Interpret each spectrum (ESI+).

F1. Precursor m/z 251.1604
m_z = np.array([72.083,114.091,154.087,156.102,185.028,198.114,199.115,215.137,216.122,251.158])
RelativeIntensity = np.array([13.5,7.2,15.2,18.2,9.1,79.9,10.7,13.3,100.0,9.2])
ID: Precursor loses H2O + NH3 to 216.122. RT = 13 s

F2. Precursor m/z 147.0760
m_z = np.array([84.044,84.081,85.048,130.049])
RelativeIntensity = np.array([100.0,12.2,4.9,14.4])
ann = ["C4H6NO+ (loss of CH5NO2)","","","C5H8NO3+ (loss of NH3)"]
ID: [M+H]+ of C5H10N2O3, probably Glutamine, NC(=O)CCC(N)C(=O)O. RT = 18 s.
Candidates for C5H10N2O3 [M+H]+, with the chance of each: Glutamine, NC(=O)CCC(N)C(=O)O, p=89%; other, p=11%

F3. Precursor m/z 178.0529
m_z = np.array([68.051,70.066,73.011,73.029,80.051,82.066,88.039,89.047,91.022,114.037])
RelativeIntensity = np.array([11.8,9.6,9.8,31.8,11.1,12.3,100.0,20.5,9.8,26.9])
ann = ["","C4H8N+","C3H5S+","C3H5O2+","","","C3H6NO2+ (loss of C3H6OS)","","","C5H8NS+ (loss of CH2O2 + H2O)"]
ID: [M+H]+ of C6H11NO3S; best candidate, uncertain: S-(1-Propenyl)-cysteine sulfoxide, CC=C[S+]([O-])CC(N)C(=O)O. RT = 20 s.
Candidates for C6H11NO3S [M+H]+, with the chance of each: S-(1-Propenyl)-cysteine sulfoxide, CC=C[S+]([O-])CC(N)C(=O)O, p=50%; other, p=50%

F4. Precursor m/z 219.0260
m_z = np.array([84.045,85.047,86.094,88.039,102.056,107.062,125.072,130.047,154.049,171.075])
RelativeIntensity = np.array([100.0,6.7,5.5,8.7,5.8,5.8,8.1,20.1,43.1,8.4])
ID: By mass alone: 88.039 C3H6NO2+. RT = 21 s

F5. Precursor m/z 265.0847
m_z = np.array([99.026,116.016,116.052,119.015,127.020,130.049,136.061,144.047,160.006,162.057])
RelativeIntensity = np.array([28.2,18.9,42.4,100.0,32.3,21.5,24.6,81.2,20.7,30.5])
ann = ["C5H7S+","C4H6NOS+","C5H10NS+","C4H7O2S+","C6H7OS+","C5H8NO3+","C4H10NO4+","C6H10NOS+","C5H6NO3S+","C6H12NO2S+"]
ID: Tentatively CC(CSCC(N)C(=O)NCC(=O)O)C(=O)O or a related isomer (C9H16N2O5S, [M+H]+). RT = 25 s.
Candidates for C9H16N2O5S [M+H]+, with the chance of each: CC(CSCC(N)C(=O)NCC(=O)O)C(=O)O, p=63%; other, p=37%

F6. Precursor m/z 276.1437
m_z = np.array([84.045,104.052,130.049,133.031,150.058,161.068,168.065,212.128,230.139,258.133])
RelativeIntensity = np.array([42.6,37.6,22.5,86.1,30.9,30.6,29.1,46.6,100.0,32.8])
ann = ["C4H6NO+","","C5H8NO3+","","","","","C11H18NO3+ (loss of CH2O2 + H2O)","C11H20NO4+ (loss of CH2O2)","C12H20NO5+ (loss of H2O)"]
ID: Ion formula probably C12H22NO6+. Class: Carboxylic acids and derivatives. RT = 26 s.
Candidates for C12H23NO7 [M+H-H2O]+, with the chance of each: CC(C)CC(NC(C=O)C(O)C(O)C(O)CO)C(=O)O, p=38%; CCC(C)C(NC(C=O)C(O)C(O)C(O)CO)C(=O)O (in silico), p=5%; other, p=57%

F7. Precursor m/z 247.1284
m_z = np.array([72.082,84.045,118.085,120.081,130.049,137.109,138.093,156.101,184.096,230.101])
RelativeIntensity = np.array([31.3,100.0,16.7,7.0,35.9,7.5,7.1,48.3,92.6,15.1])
ann = ["","C4H6NO+","","C8H10N+","C5H8NO3+","","","C8H14NO2+ (loss of C2H5NO3)","C9H14NO3+ (loss of CH5NO2)","C10H16NO5+ (loss of NH3)"]
ID: [M+H]+ of C10H18N2O5; best candidate, uncertain: gamma-glutamylvaline, CC(C)C(NC(=O)CCC(N)C(=O)O)C(=O)O. RT = 30 s.
Candidates for C10H18N2O5 [M+H]+, with the chance of each: gamma-glutamylvaline, CC(C)C(NC(=O)CCC(N)C(=O)O)C(=O)O, p=56%; 2-amino-5-[[(1S)-1-carboxybutyl]amino]-5-oxopentanoic acid, CCCC(NC(=O)CCC(N)C(=O)O)C(=O)O, p=4%; H-glu-val-oh, CC(C)C(NC(=O)C(N)CCC(=O)O)C(=O)O, p=3%; other, p=37%

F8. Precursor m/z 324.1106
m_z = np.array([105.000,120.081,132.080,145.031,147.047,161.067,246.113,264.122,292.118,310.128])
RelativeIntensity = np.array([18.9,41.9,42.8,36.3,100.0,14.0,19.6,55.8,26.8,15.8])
ann = ["C3H5O2S+","C8H10N+","C9H10N+","C6H9O2S+","C6H11O2S+","","","","",""]
ID: Likely formula C12H21NO7S ([M+H]+, ion C12H22NO7S+). Class: Carboxylic acids and derivatives. A better scan would help confirm this. RT = 32 s.
Candidates for C12H21NO7S [M+H]+, with the chance of each: C=CCSCC(NCC(=O)C(O)C(O)C(O)CO)C(=O)O, p=30%; C=CCSCC(NCC1(O)OCC(O)C(O)C1O)C(=O)O, p=7%; C=CCSCC(NC1(CO)OC(CO)C(O)C1O)C(=O)O, p=3%; C=CCSCC(NCC1(O)OC(CO)C(O)C1O)C(=O)O (in silico), p=3%; other, p=57%

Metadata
Source given for the study: food metagenome
Instrument: maXis
Food category: food_source_plant
Setting: solid material, frozen
Material: Onions_mature_raw
Method: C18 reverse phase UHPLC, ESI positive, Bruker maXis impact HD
Extract: ethanol-water (19:1)
Data set: GFOP - Food - Beverage - Data set 1
Accession: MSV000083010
